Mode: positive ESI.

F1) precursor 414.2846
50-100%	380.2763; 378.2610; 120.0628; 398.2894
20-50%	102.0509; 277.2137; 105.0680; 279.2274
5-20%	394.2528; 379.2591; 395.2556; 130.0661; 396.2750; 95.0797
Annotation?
Ion C22H40NO6+, likely [M+H]+ of C22H39NO6; structure open. RT = 15.3 min

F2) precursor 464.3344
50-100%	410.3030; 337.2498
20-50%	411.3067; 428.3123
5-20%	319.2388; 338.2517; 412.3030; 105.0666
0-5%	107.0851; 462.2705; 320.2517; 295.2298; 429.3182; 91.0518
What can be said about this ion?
Ion C27H46NO5+, likely [M+H]+ of C27H45NO5; structure open. Class: Steroids and steroid derivatives. RT = 15.3 min.
Peak assignments: 107.0851 C8H11+ | 319.2388 C24H31+ | 337.2498 C24H33O+ | 410.3030 C27H40NO2+ (3 H2O lost) | 412.3030 C23H42NO5+ (C4H4 lost) | 428.3123 C27H42NO3+ (2 H2O lost)
Ranked candidates for C27H45NO5 [M+H]+: 18% CC(=O)CNC(=O)CCC(C)C1CCC2C3C(O)CC4CC(O)CCC4(C)C3CC(O)C12C | 82% not listed

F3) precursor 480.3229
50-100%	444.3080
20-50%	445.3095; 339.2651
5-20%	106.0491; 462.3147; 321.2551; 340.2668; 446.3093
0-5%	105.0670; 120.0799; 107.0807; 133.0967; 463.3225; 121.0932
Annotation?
Best ion formula, uncertain: C27H44NO6+. What was isolated is the M+2 isotope of that ion. RT = 15.7 min

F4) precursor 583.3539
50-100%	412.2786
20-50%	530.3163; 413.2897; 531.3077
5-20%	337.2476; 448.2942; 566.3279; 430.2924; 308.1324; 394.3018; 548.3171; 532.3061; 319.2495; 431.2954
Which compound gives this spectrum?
Tentative formulas, best first: C37H47N2O4+ (score 0.17, explains 97%). Neutral losses: NH3 to 566.3279, H2O + NH3 to 548.3171. RT = 15.7 min

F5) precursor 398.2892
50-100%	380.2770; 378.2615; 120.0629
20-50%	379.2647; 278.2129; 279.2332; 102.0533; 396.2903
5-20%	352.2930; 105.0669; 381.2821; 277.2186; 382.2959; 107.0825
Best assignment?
Best ion formula, uncertain: C22H40NO5+. RT = 15.2 min

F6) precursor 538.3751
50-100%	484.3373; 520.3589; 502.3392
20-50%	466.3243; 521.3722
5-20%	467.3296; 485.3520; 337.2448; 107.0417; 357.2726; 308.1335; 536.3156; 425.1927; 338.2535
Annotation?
Best ion formula, uncertain: C30H52NO7+. RT = 15.7 min.
Peak assignments: 338.2535 C16H36NO6+ | 466.3243 C30H44NO3+ (H8O4 lost) | 467.3296 C27H47O6+ (C3H5NO lost) | 484.3373 C30H46NO4+ (3 H2O lost) | 520.3589 C30H50NO6+ (H2O lost)

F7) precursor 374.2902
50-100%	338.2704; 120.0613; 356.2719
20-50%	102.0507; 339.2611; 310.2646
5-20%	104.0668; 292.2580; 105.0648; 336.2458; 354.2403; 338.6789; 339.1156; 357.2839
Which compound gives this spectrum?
Best ion formula, uncertain: C20H40NO5+. Some main peaks are unassigned, so the spectrum may be mixed. RT = 15.2 min

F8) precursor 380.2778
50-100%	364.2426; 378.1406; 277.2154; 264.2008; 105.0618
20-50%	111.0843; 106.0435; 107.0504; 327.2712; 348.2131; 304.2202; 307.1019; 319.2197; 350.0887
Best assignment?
Best ion formula, uncertain: C22H38NO4+. This ion alone may not settle the call. Some main peaks are unassigned, so the spectrum may be mixed. RT = 15.7 min

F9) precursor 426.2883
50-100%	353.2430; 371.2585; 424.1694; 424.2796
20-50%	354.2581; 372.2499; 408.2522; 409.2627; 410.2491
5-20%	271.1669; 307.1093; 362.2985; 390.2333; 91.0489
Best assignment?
Neutral losses: NH3 to 409.2627. RT = 15.7 min

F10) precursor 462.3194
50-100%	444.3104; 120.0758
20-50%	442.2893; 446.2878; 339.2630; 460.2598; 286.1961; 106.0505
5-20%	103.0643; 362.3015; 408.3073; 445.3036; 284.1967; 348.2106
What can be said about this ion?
Best ion formula, uncertain: C27H44NO5+. This scan alone may not settle the call. RT = 15.7 min.
Peak assignments: 106.0505 C3H8NO3+ | 339.2630 C24H35O+ | 362.3015 C23H40NO2+ | 408.3073 C24H42NO4+ (C3H2O lost) | 444.3104 C27H42NO4+ (H2O lost) | 446.2878 C26H40NO5+ (CH4 lost)

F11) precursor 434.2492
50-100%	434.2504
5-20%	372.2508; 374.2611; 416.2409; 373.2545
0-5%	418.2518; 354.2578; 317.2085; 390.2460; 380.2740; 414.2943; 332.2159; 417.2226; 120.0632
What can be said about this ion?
Tentative formulas, best first: C19H36N3O8+ (score 0.63, explains 81%). The first would be C19H35N3O8 as [M+H]+. Under C19H36N3O8+: main product ions: 417.2226 C19H33N2O8+, 416.2409 C19H34N3O7+, 372.2508 C18H34N3O5+, 332.2159 C15H30N3O5+, 120.0632 C4H10NO3+. Neutral losses: NH3 to 417.2226. RT = 15.3 min

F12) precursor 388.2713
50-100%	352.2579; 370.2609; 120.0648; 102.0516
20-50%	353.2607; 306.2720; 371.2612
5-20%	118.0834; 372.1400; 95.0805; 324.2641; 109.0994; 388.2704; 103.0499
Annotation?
Best ion formula, uncertain: C20H38NO6+. RT = 15.4 min

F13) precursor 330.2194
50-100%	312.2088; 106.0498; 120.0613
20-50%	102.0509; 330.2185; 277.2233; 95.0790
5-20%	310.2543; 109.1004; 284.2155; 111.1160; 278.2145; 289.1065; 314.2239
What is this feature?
Neutral losses: H2O to 312.2088. Fragments with one fitting formula: 111.1160 C8H15+. RT = 15.3 min

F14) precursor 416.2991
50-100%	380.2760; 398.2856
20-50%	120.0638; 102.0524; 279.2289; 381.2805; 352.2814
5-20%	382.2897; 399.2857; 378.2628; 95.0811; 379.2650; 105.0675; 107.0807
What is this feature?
Ion C22H42NO6+, likely [M+H]+ of C22H41NO6; structure open. RT = 15.5 min.
Peak assignments: 105.0675 C8H9+ | 120.0638 C4H10NO3+ | 279.2289 C18H31O2+ | 352.2814 C21H38NO3+ (CH2O2 + H2O lost) | 380.2760 C22H38NO4+ (2 H2O lost) | 398.2856 C22H40NO5+ (H2O lost)

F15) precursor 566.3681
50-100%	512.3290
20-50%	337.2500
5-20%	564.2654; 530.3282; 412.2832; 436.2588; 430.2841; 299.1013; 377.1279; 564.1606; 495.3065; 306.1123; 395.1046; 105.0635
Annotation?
Neutral losses: 3 H2O to 512.3290. Fragments with one fitting formula: 105.0635 C3H9N2O2+. RT = 15.6 min

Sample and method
Species: Bacteria (unidentified marine isolate)
Acquired on: micrOTOF-Q II
Study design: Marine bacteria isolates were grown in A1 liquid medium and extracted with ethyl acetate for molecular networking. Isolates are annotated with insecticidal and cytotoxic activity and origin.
Sample metadata: material: bacterial culture extract; medium: A1 liquid medium; extract: ethyl acetate; insecticidal activity class: C; method: C18 reverse phase, ESI positive, micrOTOF-Q II
Title: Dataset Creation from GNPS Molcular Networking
Keywords: Marine, Bacteria
